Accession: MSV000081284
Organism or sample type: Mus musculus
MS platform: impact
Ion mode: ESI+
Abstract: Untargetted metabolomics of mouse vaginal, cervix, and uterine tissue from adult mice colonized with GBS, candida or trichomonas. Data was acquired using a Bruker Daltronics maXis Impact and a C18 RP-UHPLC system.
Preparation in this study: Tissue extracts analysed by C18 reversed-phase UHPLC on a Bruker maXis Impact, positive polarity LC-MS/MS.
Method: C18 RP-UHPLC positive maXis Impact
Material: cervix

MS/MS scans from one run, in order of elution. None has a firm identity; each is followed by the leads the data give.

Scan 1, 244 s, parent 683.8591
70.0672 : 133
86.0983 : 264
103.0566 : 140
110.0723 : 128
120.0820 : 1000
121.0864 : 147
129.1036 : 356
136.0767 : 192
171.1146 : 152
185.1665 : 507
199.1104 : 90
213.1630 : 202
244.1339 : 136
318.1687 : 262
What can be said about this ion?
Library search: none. No confident formula. Small ions: 136.0767 C8H10NO+, 129.1036 C6H13N2O+, 120.0820 C8H10N+. Possible markers: 136.0767 (tyrosine immonium), 120.0820 (phenylalanine immonium).

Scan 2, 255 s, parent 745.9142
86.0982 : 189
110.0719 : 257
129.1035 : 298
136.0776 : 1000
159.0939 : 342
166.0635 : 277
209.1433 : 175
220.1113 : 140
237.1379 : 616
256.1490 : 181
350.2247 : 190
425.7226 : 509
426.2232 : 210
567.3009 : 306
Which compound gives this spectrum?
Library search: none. No confident formula. Small ions: 129.1035 C6H13N2O+.

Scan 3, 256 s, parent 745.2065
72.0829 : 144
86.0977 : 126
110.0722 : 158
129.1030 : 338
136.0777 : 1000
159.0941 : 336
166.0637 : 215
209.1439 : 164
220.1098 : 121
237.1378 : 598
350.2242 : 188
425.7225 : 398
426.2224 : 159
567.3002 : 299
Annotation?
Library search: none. No confident formula. Small ions: 129.1030 C6H13N2O+, 86.0977 C5H12N+.

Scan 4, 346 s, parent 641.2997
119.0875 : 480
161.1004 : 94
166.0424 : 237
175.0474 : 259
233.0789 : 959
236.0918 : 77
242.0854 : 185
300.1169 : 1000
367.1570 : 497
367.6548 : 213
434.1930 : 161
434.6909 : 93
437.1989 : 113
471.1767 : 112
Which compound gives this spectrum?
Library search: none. No confident formula.

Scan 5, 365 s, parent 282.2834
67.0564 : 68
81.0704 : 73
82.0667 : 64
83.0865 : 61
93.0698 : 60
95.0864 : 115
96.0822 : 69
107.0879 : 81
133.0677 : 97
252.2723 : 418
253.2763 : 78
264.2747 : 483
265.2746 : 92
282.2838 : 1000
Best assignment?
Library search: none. No confident formula. Precursor loses CH2O to 252.2723. Small ions: 81.0704 C6H9+.

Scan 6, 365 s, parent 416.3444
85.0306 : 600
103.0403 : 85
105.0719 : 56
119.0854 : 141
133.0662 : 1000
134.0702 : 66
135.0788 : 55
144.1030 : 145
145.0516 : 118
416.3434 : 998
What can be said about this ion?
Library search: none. No confident formula. Small ions: 144.1030 C7H14NO2+, 119.0854 C9H11+.

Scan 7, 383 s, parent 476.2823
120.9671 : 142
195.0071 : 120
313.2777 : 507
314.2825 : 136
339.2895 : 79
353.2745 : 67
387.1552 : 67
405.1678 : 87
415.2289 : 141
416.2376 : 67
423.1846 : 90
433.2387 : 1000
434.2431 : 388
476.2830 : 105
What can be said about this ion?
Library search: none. Ranked ion formulas (unconfirmed): C30H38NO4+ 0.09.

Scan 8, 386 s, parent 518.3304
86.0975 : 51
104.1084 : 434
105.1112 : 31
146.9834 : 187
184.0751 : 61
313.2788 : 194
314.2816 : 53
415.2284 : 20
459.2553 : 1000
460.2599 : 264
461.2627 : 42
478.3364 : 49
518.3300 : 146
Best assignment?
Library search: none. No confident formula. Precursor loses C3H9N to 459.2553. Small ions: 86.0975 C5H12N+.

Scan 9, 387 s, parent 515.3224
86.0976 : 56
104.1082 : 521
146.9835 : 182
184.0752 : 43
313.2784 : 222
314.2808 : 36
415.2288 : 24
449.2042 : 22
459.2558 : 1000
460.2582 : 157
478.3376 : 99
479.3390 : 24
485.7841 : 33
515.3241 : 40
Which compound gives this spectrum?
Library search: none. No confident formula. Small ions: 104.1082 C5H14NO+, 86.0976 C5H12N+. Possible markers: 104.1082 (choline).

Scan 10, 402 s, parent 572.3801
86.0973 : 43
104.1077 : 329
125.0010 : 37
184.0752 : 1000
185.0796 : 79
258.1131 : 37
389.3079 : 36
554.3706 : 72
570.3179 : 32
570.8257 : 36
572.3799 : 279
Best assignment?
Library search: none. Ranked ion formulas (unconfirmed): C28H55NNaO9+ 0.11. Small ions: 104.1077 C5H14NO+. Possible markers: 104.1077 (choline).

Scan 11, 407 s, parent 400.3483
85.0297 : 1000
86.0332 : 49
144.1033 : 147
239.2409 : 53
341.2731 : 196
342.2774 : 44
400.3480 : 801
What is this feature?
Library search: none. No confident formula. Precursor loses C3H9N to 341.2731. Small ions: 85.0297 C4H5O2+.

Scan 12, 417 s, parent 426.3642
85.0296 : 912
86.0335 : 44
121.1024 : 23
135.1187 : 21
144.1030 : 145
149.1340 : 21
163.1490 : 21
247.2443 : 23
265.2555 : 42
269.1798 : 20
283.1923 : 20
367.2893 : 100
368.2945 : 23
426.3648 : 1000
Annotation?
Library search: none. No confident formula. Precursor loses C3H9N to 367.2893. Small ions: 144.1030 C7H14NO2+, 85.0296 C4H5O2+.

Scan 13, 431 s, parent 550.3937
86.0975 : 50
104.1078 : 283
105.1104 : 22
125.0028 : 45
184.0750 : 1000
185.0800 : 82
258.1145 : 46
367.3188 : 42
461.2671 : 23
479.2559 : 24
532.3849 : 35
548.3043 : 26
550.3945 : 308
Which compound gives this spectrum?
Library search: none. Ranked ion formulas (unconfirmed): C28H56NO9+ 0.76; C32H56NO4S+ 0.21. If right, neutral C28H55NO9, [M+H]+. Assuming C28H56NO9+: main product ions: 367.3188 C23H43O3+, 258.1145 C15H16NO3+, 184.0750 C12H10NO+, 104.1078 C5H14NO+, 86.0975 C5H12N+.

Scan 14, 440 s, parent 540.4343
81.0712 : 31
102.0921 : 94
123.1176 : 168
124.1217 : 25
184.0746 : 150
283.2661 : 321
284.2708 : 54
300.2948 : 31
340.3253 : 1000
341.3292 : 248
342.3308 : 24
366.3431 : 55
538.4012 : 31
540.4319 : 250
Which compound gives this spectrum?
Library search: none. No confident formula. Small ions: 123.1176 C9H15+, 102.0921 C5H12NO+.

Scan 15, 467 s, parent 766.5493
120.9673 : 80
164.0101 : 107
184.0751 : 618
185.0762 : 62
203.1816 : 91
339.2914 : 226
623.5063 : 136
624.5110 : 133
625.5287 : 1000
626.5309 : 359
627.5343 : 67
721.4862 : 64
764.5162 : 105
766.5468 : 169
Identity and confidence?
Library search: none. No confident formula. Precursor loses C2H8NO4P to 625.5287.

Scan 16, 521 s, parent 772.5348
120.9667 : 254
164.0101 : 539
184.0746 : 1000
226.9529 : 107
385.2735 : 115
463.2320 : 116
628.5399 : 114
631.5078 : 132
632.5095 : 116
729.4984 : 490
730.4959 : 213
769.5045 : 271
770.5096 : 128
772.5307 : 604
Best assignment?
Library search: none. No confident formula.
